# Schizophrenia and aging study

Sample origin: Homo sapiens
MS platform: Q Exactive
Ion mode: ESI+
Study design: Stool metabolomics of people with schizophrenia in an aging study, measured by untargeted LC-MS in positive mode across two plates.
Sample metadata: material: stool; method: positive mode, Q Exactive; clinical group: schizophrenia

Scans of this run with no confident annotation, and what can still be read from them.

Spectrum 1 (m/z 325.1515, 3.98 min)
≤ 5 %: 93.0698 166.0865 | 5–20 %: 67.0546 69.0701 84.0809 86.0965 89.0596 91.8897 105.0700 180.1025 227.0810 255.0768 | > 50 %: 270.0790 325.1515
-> Ion formula C17H22N2NaO3+; adduct and structure open. Another ion of the same compound would help confirm this.

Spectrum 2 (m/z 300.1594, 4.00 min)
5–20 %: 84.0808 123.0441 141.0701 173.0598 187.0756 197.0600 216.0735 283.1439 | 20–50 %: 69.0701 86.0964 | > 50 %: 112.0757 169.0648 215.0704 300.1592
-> [M+H]+ of C18H21NO3; best candidate, uncertain: O=C(C=CC=CC=Cc1ccc(O)c(O)c1)N1CCCCC1.
Ranked candidates for C18H21NO3 [M+H]+: 56% O=C(C=CC=CC=Cc1ccc(O)c(O)c1)N1CCCCC1 | 44% other
Peak formulas, by exact mass: 69.0701 C5H9+ | 84.0808 C5H10N+ | 86.0964 C5H12N+ | 112.0757 C6H10NO+ | 123.0441 C7H7O2+ | 141.0701 C11H9+ | 169.0648 C12H9O+ | 173.0598 C11H9O2+ | 187.0756 C12H11O2+ | 197.0600 C13H9O2+ | 215.0704 C13H11O3+ | 300.1592 C18H22NO3+ (precursor)

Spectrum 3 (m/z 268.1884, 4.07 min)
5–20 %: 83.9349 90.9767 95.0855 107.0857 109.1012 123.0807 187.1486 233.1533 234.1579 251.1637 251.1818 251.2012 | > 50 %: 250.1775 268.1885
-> Losses from the precursor: H2O to 250.1775.

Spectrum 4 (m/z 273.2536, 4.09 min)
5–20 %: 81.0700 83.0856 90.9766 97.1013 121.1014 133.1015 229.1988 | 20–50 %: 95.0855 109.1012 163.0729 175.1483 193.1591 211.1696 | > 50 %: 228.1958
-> Losses from the precursor: C2H7N to 228.1958. Fragments with one fitting formula: 109.1012 C8H13+, 97.1013 C7H13+, 95.0855 C7H11+, 83.0856 C6H11+, 81.0700 C6H9+. Candidate ion formulas, none certain: C15H33N2O2+ (score 0.10, explains 59%).

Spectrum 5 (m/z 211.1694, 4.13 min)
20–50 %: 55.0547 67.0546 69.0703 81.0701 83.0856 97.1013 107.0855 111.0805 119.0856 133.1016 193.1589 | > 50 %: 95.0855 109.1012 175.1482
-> Probably FA 13:1;O, C13H24O3, as [M+H-H2O]+.
Peak formulas, by exact mass: 55.0547 C4H7+ | 67.0546 C5H7+ | 69.0703 C5H9+ | 81.0701 C6H9+ | 83.0856 C6H11+ | 95.0855 C7H11+ | 97.1013 C7H13+ | 107.0855 C8H11+ | 109.1012 C8H13+ | 111.0805 C7H11O+ | 133.1016 C10H13+ | 175.1482 C13H19+ | 193.1589 C13H21O+

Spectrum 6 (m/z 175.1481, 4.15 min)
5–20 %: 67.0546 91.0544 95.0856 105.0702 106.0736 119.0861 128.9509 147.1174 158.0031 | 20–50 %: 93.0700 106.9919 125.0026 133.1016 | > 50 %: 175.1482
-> Ion formula C13H19+; adduct and structure open. May be an in-source fragment.

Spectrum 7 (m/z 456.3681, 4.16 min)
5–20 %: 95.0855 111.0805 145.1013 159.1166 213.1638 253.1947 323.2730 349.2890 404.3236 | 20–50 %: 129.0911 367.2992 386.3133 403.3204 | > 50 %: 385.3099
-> [M+NH4]+ of C26H46O5; a weak lead is CC(O)C(O)CCC(C)C1CCC2C3C(O)CC4CC(O)CCC4(C)C3CC(O)C12C or something close to it.
Ranked candidates for C26H46O5 [M+NH4]+: 22% CC(O)C(O)CCC(C)C1CCC2C3C(O)CC4CC(O)CCC4(C)C3CC(O)C12C | 13% CC(CCC(O)CCO)C1CCC2C3C(O)CC4CC(O)CCC4(C)C3CC(O)C12C | 65% other
Peak formulas, by exact mass: 95.0855 C7H11+ | 111.0805 C7H11O+ | 129.0911 C7H13O2+ | 145.1013 C11H13+ | 159.1166 C12H15+ | 213.1638 C16H21+ | 323.2730 C24H35+ | 367.2992 C26H39O+ | 385.3099 C26H41O2+ | 403.3204 C26H43O3+

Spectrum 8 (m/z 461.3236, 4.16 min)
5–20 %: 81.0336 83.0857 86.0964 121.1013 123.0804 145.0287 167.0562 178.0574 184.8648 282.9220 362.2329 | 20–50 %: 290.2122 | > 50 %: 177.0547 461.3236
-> Fragments with one fitting formula: 167.0562 C6H7N4O2+, 123.0804 C8H11O+, 121.1013 C9H13+, 86.0964 C5H12N+, 83.0857 C6H11+, 81.0336 C5H5O+.

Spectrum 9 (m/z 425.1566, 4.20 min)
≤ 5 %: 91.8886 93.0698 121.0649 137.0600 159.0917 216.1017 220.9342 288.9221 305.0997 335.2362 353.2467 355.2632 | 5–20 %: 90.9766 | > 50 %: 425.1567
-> Ion formula probably C22H26NaO7+.

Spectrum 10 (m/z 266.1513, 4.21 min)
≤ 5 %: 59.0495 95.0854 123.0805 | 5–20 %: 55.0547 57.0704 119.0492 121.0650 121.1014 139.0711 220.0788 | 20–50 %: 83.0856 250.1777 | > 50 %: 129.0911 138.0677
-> Ion formula probably C13H25KNO2+. Another ion of the same compound would help confirm this.
Peak formulas, by exact mass: 55.0547 C4H7+ | 57.0704 C4H9+ | 59.0495 C3H7O+ | 83.0856 C6H11+ | 95.0854 C7H11+ | 121.0650 C8H9O+ | 121.1014 C9H13+ | 123.0805 C8H11O+ | 129.0911 C7H13O2+ | 138.0677 C6H13KN+

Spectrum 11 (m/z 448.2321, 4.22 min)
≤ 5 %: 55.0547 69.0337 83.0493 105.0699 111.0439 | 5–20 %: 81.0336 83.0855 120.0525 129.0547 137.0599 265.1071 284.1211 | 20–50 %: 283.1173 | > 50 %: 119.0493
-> Ion formula probably C24H34NO7+.
Peak formulas, by exact mass: 69.0337 C4H5O+ | 81.0336 C5H5O+ | 83.0855 C6H11+ | 111.0439 C6H7O2+ | 119.0493 C8H7O+ | 129.0547 C6H9O3+ | 137.0599 C8H9O2+ | 265.1071 C14H17O5+ | 283.1173 C14H19O6+

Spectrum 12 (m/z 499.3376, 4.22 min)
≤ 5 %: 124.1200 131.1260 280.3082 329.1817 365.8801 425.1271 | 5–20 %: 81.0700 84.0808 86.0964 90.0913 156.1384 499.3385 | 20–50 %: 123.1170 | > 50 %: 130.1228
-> Candidate ion formulas, none certain: C26H47N2O7+ (score 0.68, explains 67%). Under C26H47N2O7+: assigned ions: 156.1384 C9H18NO+, 130.1228 C7H16NO+, 123.1170 C9H15+, 90.0913 C4H12NO+, 86.0964 C5H12N+, 84.0808 C5H10N+, 81.0700 C6H9+.

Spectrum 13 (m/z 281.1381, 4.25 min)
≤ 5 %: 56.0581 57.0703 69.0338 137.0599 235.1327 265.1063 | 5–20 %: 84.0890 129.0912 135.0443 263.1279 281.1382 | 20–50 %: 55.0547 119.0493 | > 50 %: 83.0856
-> [M+H]+ of C15H20O5; best candidate, uncertain: 3-(4-carboxy-4-methylpentoxy)-4-methylbenzoic acid, Cc1ccc(C(=O)O)cc1OCCCC(C)(C)C(=O)O.
Ranked candidates for C15H20O5 [M+H]+: 66% 3-(4-carboxy-4-methylpentoxy)-4-methylbenzoic acid, Cc1ccc(C(=O)O)cc1OCCCC(C)(C)C(=O)O | 34% other
Peak formulas, by exact mass: 55.0547 C4H7+ | 83.0856 C6H11+ | 119.0493 C8H7O+ | 129.0912 C7H13O2+ | 135.0443 C8H7O2+ | 235.1327 C14H19O3+ | 263.1279 C15H19O4+ | 281.1382 C15H21O5+ (precursor)

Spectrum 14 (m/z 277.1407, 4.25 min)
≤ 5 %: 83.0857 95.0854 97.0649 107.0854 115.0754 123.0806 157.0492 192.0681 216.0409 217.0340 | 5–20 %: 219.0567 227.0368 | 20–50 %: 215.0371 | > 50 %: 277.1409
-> Ion formula probably C14H22NaO4+. Another ion of the same compound would help confirm this.

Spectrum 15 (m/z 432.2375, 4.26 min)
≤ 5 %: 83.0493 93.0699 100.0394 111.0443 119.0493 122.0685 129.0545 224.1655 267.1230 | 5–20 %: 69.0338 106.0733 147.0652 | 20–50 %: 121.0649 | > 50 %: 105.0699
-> Ion formula probably C24H34NO6+.
Peak formulas, by exact mass: 69.0338 C4H5O+ | 105.0699 C8H9+ | 119.0493 C8H7O+ | 121.0649 C8H9O+ | 129.0545 C6H9O3+ | 147.0652 C6H11O4+

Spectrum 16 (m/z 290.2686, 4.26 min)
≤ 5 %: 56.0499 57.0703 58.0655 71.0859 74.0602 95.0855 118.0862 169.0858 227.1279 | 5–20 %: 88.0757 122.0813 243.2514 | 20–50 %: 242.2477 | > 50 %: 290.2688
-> Ion formula probably C16H36NO3+.
Ranked candidates for C16H32O3 [M+NH4]+: 7% hydroxyhexadecanoate, CCCCCCCCCCCCCCC(O)C(=O)O | 4% 16-hydroxypalmitic acid, O=C(O)CCCCCCCCCCCCCCCO | 89% other
Peak formulas, by exact mass: 56.0499 C3H6N+ | 57.0703 C4H9+ | 58.0655 C3H8N+ | 71.0859 C5H11+ | 74.0602 C3H8NO+ | 88.0757 C4H10NO+ | 95.0855 C7H11+ | 118.0862 C5H12NO2+ | 122.0813 C4H12NO3+ | 242.2477 C15H32NO+ | 290.2688 C16H36NO3+ (precursor)

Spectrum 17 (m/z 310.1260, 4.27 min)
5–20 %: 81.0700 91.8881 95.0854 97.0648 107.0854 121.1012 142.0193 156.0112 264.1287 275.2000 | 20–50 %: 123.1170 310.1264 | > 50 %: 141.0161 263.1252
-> Ion formula probably C13H21NNaO6+.
Peak formulas, by exact mass: 81.0700 C6H9+ | 95.0854 C7H11+ | 97.0648 C6H9O+ | 107.0854 C8H11+ | 121.1012 C9H13+ | 123.1170 C9H15+ | 141.0161 C4H6NaO4+ | 310.1264 C13H21NNaO6+ (precursor)

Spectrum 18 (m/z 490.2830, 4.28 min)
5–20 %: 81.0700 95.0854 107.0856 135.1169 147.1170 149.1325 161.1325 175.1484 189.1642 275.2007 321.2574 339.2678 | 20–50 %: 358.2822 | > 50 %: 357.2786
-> Ion formula C24H44NO7S+; adduct and structure open.

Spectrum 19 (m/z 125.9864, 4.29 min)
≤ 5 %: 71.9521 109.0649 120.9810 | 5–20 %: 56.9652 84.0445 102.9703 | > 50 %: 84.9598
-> Likely calcium adduct ion: CaC3H4NO2+.

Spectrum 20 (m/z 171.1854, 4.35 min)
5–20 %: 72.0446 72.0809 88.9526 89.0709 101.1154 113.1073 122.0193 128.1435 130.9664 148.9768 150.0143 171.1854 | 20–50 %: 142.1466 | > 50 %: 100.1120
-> Likely formula C10H22N2 ([M+H]+, ion C10H23N2+).
Ranked candidates for C10H22N2 [M+H]+: 17% N,N,N',N'-tetraethylethene-1,2-diamine, CCN(C=CN(CC)CC)CC | 83% other
Peak formulas, by exact mass: 72.0809 C4H10N+ | 100.1120 C6H14N+ | 113.1073 C6H13N2+ | 128.1435 C8H18N+ | 171.1854 C10H23N2+ (precursor)

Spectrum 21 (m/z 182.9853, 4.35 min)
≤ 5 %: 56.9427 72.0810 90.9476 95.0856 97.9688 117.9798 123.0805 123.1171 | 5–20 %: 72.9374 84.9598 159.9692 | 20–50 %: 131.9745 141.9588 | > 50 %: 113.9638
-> Reads as inorganic or metal-containing ion.

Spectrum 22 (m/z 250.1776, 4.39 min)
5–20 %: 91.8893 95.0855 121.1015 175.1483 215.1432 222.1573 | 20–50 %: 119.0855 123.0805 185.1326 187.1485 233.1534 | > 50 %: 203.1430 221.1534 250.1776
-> Ion formula C13H25NNaO2+; adduct and structure open. Another ion of the same compound would help confirm this.

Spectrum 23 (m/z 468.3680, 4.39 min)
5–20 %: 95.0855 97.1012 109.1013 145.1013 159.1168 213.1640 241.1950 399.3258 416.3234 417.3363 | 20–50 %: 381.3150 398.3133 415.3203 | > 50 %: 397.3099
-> Likely trihydroxycholestanoic acid, CC(CCCC(C)C1CCC2C3C(O)CC4CC(O)CCC4(C)C3CC(O)C12C)C(=O)O or a close isomer (C27H46O5, [M+NH4]+). Class: Steroids and steroid derivatives.
Peak formulas, by exact mass: 95.0855 C7H11+ | 97.1012 C7H13+ | 109.1013 C8H13+ | 145.1013 C11H13+ | 159.1168 C12H15+ | 213.1640 C16H21+ | 241.1950 C18H25+ | 397.3099 C27H41O2+ | 415.3203 C27H43O3+

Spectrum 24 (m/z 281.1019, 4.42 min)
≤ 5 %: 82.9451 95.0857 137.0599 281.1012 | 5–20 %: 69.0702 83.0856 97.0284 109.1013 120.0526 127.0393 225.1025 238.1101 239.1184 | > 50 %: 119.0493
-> Ion formula probably C14H17O6+.
Peak formulas, by exact mass: 69.0702 C5H9+ | 83.0856 C6H11+ | 95.0857 C7H11+ | 97.0284 C5H5O2+ | 109.1013 C8H13+ | 119.0493 C8H7O+ | 127.0393 C6H7O3+ | 137.0599 C8H9O2+ | 281.1012 C14H17O6+ (precursor)

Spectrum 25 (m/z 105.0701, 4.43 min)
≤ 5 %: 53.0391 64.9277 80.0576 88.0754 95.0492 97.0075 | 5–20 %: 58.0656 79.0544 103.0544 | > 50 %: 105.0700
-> Ion formula C8H9+; adduct and structure open.

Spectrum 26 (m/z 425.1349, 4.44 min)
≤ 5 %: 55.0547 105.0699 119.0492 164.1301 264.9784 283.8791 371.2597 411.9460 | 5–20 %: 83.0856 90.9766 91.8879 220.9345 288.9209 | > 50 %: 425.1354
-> Ion formula probably C22H26KO6+. Another ion of the same compound would help confirm this.

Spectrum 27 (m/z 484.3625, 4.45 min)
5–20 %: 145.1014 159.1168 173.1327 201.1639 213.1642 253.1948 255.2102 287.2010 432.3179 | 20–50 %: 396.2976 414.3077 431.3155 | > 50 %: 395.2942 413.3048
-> Likely CC(CCCC(CO)C(=O)O)C1CCC2C3C(O)CC4CC(O)CCC4(C)C3CC(O)C12C or a close isomer (C27H46O6, [M+NH4]+).
Ranked candidates for C27H46O6 [M+NH4]+: 9% CC(CCC(O)C(C)C(=O)O)C1CCC2C3C(O)CC4CC(O)CCC4(C)C3CC(O)C12C | 8% CC(CCCC(CO)C(=O)O)C1CCC2C3C(O)CC4CC(O)CCC4(C)C3CC(O)C12C | 3% CC(CCCC(C)C1CCC2C3C(O)CC4CC(O)CC(O)C4(C)C3CC(O)C12C)C(=O)O | 80% other
Peak formulas, by exact mass: 145.1014 C11H13+ | 159.1168 C12H15+ | 173.1327 C13H17+ | 201.1639 C15H21+ | 213.1642 C16H21+ | 253.1948 C19H25+ | 255.2102 C19H27+ | 395.2942 C27H39O2+ | 413.3048 C27H41O3+ | 431.3155 C27H43O4+

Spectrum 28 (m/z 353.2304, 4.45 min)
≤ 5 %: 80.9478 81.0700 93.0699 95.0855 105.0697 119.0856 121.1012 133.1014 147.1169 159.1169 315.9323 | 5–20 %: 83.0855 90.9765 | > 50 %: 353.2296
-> Ion formula probably C18H34NaO5+. This scan alone may not settle the call.
Peak formulas, by exact mass: 81.0700 C6H9+ | 83.0855 C6H11+ | 93.0699 C7H9+ | 95.0855 C7H11+ | 105.0697 C8H9+ | 119.0856 C9H11+ | 121.1012 C9H13+ | 133.1014 C10H13+ | 147.1169 C11H15+ | 159.1169 C12H15+ | 353.2296 C18H34NaO5+ (precursor)

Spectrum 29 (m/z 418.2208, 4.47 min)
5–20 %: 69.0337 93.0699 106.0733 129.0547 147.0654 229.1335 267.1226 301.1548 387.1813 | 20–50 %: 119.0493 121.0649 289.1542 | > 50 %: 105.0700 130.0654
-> Ion formula probably C23H32NO6+. This scan alone may not settle the call.
Peak formulas, by exact mass: 69.0337 C4H5O+ | 93.0699 C7H9+ | 105.0700 C8H9+ | 119.0493 C8H7O+ | 121.0649 C8H9O+ | 129.0547 C6H9O3+ | 147.0654 C6H11O4+ | 267.1226 C14H19O5+ | 387.1813 C22H27O6+
